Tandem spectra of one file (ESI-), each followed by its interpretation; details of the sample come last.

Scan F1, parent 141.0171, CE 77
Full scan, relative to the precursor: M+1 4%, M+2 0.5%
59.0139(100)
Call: Best ion formula, uncertain: C4H6NaO4-. This ion alone may not settle the call. Retention 4.5 min.
Assigned peaks: m/z 59.0139 C2H3O2- (loss of C2H3NaO2)

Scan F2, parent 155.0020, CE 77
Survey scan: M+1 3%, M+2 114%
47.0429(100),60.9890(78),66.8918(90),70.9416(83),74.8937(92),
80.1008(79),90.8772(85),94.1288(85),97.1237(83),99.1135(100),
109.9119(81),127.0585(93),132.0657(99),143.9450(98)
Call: Best ion formula, uncertain: C3H7O5S-. A better scan would help confirm this. Some main peaks are unassigned, so the spectrum may be mixed. Retention 4.5 min.

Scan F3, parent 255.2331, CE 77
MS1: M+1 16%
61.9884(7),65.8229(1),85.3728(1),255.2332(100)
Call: The ion is C16H31O2-. A better scan would help confirm this. Retention 4.5 min.

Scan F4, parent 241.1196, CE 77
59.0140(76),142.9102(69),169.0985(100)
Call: Likely formula C11H18N2O4 ([M-H]-, ion C11H17N2O4-). The spectrum may be mixed. Retention 4.5 min.
Assigned peaks: m/z 59.0140 C2H3O2- (loss of C9H14N2O2); m/z 169.0985 C8H13N2O2- (loss of C3H4O2)
Possible structures for C11H18N2O4 [M-H]- (probability): CC(C)CC1NC(=O)C(CCC(=O)O)NC1=O, p=0.14; CN(CCC(=O)O)C(=O)N1CC2CCC(C1)O2, p=0.05; other, p=0.81

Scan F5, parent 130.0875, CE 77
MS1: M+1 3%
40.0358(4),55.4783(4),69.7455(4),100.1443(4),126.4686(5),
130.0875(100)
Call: The ion is C6H12NO2-. A better scan would help confirm this. Retention 4.5 min.

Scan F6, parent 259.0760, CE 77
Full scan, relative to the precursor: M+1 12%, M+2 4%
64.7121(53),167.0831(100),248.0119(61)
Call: The ion is C10H15N2O4S-. A better scan would help confirm this. Some main peaks are unassigned, so the spectrum may be mixed. Retention 4.5 min.

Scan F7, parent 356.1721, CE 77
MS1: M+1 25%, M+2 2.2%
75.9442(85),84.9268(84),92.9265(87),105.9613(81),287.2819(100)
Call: Best ion formula, uncertain: C17H26NO7-. A better scan would help confirm this. Some main peaks are unassigned, so the spectrum may be mixed. Retention 4.5 min.

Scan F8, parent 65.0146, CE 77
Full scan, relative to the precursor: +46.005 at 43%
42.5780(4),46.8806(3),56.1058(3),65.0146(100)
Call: Best ion formula, uncertain: C3HN2-. A better scan would help confirm this. Retention 4.5 min.

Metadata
Acquired on: Thermo Orbitrap Exploris 240
Run type: pooled QC
This injection: material: Bacterial cells
Project: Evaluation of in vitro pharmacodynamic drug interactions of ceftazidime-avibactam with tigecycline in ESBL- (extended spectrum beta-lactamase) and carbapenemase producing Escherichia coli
